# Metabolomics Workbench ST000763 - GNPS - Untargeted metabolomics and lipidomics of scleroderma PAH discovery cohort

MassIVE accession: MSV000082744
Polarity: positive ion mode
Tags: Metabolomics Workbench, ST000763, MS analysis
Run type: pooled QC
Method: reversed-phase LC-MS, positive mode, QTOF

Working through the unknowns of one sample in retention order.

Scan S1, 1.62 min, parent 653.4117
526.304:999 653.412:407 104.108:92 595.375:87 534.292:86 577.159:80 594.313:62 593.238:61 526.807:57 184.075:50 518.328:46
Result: Low-mass fragments fit 104.108 C5H14NO+. Tentative formulas, best first: C33H57N4O9+ 0.09. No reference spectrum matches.

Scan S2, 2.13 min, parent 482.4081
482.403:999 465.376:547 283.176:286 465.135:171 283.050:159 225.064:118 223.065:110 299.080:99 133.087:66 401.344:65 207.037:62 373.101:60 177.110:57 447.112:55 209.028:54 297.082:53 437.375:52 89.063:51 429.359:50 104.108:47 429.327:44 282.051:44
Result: C25H56NO7+; most likely C25H52O7 as [M+NH4]+. No structure assigned.

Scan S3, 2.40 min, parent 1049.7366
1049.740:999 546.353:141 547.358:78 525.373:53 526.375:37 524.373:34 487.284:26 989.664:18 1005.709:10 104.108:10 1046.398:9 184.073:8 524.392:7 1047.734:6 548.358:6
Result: Tentative composition C52H109N2O14P2+. The selected precursor is its M+2 isotope peak.

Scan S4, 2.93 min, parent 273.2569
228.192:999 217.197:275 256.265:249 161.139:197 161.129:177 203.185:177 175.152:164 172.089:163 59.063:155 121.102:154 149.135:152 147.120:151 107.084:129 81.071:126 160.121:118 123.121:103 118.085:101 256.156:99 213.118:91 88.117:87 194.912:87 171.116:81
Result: Low-mass fragments fit 121.102 C9H13+, 81.071 C6H9+. No confident formula. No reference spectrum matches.

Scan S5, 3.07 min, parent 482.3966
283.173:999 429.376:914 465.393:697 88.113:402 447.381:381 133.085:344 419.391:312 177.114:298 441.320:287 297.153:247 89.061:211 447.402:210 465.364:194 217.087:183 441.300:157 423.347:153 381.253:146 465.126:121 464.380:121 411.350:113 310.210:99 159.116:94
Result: Low-mass fragments fit 89.061 C4H9O2+, 88.113 C5H14N+. No confident formula. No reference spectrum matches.

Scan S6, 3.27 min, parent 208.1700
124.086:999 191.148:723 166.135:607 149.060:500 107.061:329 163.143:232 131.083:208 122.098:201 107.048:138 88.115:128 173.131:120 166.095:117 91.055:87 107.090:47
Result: Fragments: 122.098 C8H12N+, 91.055 C7H7+. Tentative composition C13H22NO+.

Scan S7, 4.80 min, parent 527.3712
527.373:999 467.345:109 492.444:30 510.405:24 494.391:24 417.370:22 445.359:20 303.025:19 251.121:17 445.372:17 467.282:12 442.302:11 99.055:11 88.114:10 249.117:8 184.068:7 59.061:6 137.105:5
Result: Tentative composition C31H52NaO5+. Another ion of the same compound would help confirm this.

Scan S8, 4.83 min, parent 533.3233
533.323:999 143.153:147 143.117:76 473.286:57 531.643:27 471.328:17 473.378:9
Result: Tentative composition C29H50KO6+. Another ion of the same compound would help confirm this.

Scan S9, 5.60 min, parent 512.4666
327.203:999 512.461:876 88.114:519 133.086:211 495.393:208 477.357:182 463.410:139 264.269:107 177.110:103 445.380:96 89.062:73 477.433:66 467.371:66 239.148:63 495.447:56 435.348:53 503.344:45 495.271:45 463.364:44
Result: Tentative composition C31H62NO4+.

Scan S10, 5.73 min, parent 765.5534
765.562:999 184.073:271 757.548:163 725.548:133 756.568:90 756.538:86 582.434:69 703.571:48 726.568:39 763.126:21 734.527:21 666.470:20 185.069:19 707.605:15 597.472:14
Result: Likely the lipid SM 38:6;O3 (C43H77N2O7P, [M+H]+).

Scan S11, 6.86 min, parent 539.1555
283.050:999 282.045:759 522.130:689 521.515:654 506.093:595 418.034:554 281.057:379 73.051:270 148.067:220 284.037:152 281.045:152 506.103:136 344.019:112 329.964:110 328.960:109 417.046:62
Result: Mass differences fit NH3 to 522.130. No confident formula. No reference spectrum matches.

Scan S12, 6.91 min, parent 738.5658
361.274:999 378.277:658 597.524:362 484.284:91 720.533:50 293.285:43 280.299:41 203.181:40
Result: Tentative formulas, best first: C46H76NO6+ 0.37. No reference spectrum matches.

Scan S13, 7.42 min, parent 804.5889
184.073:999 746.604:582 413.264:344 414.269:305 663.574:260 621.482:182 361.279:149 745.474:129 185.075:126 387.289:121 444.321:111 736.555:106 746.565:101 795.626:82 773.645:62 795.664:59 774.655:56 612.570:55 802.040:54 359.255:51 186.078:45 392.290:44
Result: Mass differences fit C2H8NO4P to 663.574. Tentative composition C47H83NO7P+. Likely class: Glycerophospholipids. A better scan would help confirm this.

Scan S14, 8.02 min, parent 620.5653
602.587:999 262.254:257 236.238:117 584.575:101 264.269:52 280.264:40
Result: The ion is C39H74NO4+. Some main peaks are unassigned, so the spectrum may be mixed.

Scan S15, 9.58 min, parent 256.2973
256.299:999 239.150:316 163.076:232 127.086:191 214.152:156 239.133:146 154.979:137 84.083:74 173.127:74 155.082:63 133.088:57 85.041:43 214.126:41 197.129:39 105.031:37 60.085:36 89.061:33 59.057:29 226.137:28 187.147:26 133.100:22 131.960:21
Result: No confident formula. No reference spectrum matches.

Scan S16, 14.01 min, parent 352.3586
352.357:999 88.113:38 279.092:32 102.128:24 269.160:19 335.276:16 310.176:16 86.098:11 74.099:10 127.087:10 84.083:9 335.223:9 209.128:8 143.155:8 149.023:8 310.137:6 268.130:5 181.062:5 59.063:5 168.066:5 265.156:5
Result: Low-mass fragments fit 102.128 C6H16N+, 88.113 C5H14N+, 86.098 C5H12N+. No confident formula. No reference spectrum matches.

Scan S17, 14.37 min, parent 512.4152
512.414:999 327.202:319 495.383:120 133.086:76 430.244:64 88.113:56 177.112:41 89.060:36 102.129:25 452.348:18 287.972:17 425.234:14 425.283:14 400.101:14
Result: Tentative composition C26H58NO8+. The call may need more than this one scan.
Possible structures for C26H54O8 [M+NH4]+ (probability): Dodecylheptaglycol, CCCCCCCCCCCCOCCOCCOCCOCCOCCOCCOCCO 39% | not listed 61%

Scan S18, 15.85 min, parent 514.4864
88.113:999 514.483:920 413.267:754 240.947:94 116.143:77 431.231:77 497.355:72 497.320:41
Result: Low-mass fragments fit 116.143 C7H18N+, 88.113 C5H14N+. No confident formula. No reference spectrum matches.
